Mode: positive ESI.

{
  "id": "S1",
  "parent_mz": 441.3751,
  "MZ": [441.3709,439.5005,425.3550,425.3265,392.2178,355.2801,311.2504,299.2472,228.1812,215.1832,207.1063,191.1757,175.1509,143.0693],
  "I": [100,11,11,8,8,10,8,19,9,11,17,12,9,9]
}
Best ion formula, uncertain: C30H49O2+. A better scan would help confirm this. Retention time: 8.2 min.

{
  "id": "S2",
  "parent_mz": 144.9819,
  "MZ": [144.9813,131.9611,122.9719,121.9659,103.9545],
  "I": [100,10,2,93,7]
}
Reads as inorganic or metal-containing ion. Retention time: 8.7 min.

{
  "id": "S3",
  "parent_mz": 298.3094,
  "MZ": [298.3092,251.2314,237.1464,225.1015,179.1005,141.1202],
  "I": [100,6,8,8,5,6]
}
Best ion formula, uncertain: C19H40NO+. Retention time: 8.3 min.

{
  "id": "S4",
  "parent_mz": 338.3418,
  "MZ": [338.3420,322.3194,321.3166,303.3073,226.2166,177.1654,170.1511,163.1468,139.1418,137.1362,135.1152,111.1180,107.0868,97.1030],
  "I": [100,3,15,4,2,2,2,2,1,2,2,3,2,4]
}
Composition C22H44NO+; not identified further. A better scan would help confirm this. Retention time: 8.4 min.

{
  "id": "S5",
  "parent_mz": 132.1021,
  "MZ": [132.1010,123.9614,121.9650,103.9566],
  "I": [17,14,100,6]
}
Best ion formula, uncertain: C6H14NO2+. Some main peaks are unassigned, so the spectrum may be mixed. Retention time: 8.3 min.

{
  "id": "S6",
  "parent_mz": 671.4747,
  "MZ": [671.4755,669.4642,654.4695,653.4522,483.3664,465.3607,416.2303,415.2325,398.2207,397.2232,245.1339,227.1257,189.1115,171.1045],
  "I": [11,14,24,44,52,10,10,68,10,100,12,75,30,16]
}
Best ion formula, uncertain: C37H67O10+. Retention time: 8.2 min.
Peak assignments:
189.1115 C9H17O4+
227.1257 C12H19O4+
245.1339 C19H17+
397.2232 C21H33O7+
415.2325 C21H35O8+
483.3664 C28H51O6+ loss of C9H16O4
671.4755 precursor

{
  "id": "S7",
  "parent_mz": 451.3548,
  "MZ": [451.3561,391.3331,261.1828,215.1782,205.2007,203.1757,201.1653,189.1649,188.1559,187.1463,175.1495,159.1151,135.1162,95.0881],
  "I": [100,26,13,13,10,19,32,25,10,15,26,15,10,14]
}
Composition C31H47O2+; not identified further. A better scan would help confirm this. Retention time: 8.1 min.

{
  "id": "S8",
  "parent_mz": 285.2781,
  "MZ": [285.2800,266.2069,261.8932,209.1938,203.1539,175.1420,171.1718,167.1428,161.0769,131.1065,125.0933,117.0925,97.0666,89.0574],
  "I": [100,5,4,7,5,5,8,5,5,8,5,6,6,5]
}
Best ion formula, uncertain: C18H37O2+. Retention time: 8.2 min.

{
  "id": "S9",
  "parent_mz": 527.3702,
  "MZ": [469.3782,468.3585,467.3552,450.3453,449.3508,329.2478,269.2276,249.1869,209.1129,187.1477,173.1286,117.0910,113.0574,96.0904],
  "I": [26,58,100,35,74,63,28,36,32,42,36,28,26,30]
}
Best ion formula, uncertain: C33H51O5+. A better scan would help confirm this. Retention time: 8.0 min.

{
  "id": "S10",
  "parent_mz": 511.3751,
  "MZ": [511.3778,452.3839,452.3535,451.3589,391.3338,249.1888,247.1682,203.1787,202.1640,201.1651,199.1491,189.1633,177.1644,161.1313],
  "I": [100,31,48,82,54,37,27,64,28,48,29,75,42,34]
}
Best ion formula, uncertain: C33H51O4+. Retention time: 8.1 min.

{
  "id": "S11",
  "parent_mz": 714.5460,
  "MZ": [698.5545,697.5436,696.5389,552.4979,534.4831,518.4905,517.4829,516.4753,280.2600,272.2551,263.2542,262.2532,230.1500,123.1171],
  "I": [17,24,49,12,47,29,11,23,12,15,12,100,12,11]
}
A weak lead: HexCer 34:2;O3, C40H75NO9, [M+H]+. Retention time: 8.6 min.
Peak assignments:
123.1171 C9H15+
262.2532 C18H32N+
516.4753 C34H62NO2+ loss of C6H14O7
517.4829 C31H65O5+ loss of C9H11NO4
518.4905 C34H64NO2+ loss of C6H12O7
534.4831 C34H64NO3+ loss of C6H12O6
552.4979 C34H66NO4+ loss of C6H10O5
696.5389 C40H74NO8+ loss of H2O

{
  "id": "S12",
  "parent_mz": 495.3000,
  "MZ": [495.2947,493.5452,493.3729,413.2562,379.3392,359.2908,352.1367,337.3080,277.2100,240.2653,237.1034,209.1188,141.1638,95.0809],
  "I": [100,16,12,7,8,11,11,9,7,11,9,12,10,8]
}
Composition C29H45NaO3P+; not identified further. Another ion of the same compound would help confirm this. Retention time: 8.5 min.

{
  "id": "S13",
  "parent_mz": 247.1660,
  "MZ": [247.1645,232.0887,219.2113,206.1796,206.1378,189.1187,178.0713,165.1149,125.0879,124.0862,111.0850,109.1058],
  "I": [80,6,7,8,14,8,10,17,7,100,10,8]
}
Composition C12H19N6+; not identified further. A better scan would help confirm this. Retention time: 8.2 min.
Peak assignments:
124.0862 C6H10N3+ loss of C6H9N3
247.1645 precursor

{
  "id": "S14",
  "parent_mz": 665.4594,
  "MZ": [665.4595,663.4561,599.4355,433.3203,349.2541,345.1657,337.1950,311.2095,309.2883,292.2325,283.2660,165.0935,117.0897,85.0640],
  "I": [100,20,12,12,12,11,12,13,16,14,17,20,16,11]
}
Composition C36H66NaO9+; not identified further. Another ion of the same compound would help confirm this. Retention time: 8.3 min.

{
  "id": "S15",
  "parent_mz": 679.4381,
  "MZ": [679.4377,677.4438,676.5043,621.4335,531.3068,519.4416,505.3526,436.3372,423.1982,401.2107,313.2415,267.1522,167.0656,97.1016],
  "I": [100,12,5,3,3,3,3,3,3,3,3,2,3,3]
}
Composition C36H64NaO10+; not identified further. Another ion of the same compound would help confirm this. Retention time: 8.1 min.

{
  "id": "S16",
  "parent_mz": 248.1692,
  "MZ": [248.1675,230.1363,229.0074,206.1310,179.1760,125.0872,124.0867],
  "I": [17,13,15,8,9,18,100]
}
Likely formula C12H18N6 ([M+H]+, ion C12H19N6+). The selected precursor is its M+1 isotope peak. Retention time: 8.3 min.

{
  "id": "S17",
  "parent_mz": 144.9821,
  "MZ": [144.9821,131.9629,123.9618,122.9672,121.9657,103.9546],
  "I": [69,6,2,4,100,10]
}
Best ion formula, uncertain: C5H2N2NaS+. A better scan would help confirm this. Some main peaks are unassigned, so the spectrum may be mixed. Retention time: 8.0 min.

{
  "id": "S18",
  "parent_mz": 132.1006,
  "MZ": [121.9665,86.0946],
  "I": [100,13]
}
Best ion formula, uncertain: C6H14NO2+. A better scan would help confirm this. Some main peaks are unassigned, so the spectrum may be mixed. Retention time: 8.5 min.

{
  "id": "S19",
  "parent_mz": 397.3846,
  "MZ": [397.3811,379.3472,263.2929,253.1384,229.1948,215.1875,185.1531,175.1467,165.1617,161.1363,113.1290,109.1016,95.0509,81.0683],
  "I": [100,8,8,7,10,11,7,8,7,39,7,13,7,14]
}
Best ion formula, uncertain: C29H49+. A better scan would help confirm this. Retention time: 8.3 min.

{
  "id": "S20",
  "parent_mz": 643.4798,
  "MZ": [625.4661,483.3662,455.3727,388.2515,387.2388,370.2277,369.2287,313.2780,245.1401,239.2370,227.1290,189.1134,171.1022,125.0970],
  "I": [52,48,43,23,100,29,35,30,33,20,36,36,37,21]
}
Best ion formula, uncertain: C36H67O9+. Retention time: 8.3 min.
Peak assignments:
125.0970 C8H13O+
171.1022 C9H15O3+
189.1134 C9H17O4+
227.1290 C12H19O4+
239.2370 C16H31O+
369.2287 C20H33O6+
387.2388 C20H35O7+
455.3727 C27H51O5+ loss of C9H16O4
483.3662 C28H51O6+ loss of C8H16O3
625.4661 C36H65O8+ loss of H2O

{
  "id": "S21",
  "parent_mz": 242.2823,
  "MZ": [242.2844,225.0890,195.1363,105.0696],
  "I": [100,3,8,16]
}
Best ion formula, uncertain: C16H36N+. A better scan would help confirm this. Retention time: 8.6 min.

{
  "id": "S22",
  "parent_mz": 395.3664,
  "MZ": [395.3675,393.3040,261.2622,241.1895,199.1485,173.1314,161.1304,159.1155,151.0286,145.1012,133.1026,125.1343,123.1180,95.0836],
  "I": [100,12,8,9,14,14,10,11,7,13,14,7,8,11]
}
Best ion formula, uncertain: C29H47+. Retention time: 8.4 min.

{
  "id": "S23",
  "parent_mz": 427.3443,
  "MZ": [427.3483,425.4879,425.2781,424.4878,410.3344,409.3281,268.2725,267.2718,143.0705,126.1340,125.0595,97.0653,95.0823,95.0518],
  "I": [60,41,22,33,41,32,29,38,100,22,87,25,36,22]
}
No annotation. Retention time: 8.3 min.

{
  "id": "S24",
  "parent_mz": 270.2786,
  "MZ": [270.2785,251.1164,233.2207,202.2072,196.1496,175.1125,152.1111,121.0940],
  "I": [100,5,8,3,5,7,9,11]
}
Best ion formula, uncertain: C17H36NO+. A better scan would help confirm this. Retention time: 8.6 min.

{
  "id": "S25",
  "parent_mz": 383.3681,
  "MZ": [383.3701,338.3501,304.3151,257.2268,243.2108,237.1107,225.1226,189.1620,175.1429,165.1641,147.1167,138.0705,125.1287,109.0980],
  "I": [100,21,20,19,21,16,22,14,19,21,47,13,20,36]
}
Best ion formula, uncertain: C28H47+. A better scan would help confirm this. Retention time: 8.1 min.

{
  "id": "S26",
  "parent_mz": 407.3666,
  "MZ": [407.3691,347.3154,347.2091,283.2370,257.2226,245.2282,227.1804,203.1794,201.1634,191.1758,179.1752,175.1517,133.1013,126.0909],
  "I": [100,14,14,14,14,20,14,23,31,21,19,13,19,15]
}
Best ion formula, uncertain: C30H47+. Retention time: 8.7 min.

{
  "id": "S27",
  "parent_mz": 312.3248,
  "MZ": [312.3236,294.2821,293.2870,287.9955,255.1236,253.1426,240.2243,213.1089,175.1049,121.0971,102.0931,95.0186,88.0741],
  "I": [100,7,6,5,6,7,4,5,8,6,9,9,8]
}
Best ion formula, uncertain: C20H42NO+. A better scan would help confirm this. Retention time: 8.4 min.

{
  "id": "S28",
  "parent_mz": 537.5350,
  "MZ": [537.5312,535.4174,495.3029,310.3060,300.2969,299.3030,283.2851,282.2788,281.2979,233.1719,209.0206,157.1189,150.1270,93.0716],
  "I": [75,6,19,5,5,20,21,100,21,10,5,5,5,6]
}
Best ion formula, uncertain: C34H69N2O2+. Retention time: 8.4 min.
Peak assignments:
150.1270 C10H16N+
282.2788 C18H36NO+
299.3030 C18H39N2O+
537.5312 precursor
Candidates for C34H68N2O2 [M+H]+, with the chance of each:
0.29 N-[2-(hexadecanoylamino)ethyl]hexadecanamide, CCCCCCCCCCCCCCCC(=O)NCCNC(=O)CCCCCCCCCCCCCCC
0.71 not listed

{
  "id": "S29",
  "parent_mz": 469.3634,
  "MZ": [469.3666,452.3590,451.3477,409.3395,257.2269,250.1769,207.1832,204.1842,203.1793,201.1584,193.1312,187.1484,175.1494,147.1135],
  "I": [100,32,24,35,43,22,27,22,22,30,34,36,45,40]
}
Best ion formula, uncertain: C31H49O3+. A better scan would help confirm this. Some main peaks are unassigned, so the spectrum may be mixed. Retention time: 8.0 min.

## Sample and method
Mass spectrometer: maXis
Run type: blank
Project: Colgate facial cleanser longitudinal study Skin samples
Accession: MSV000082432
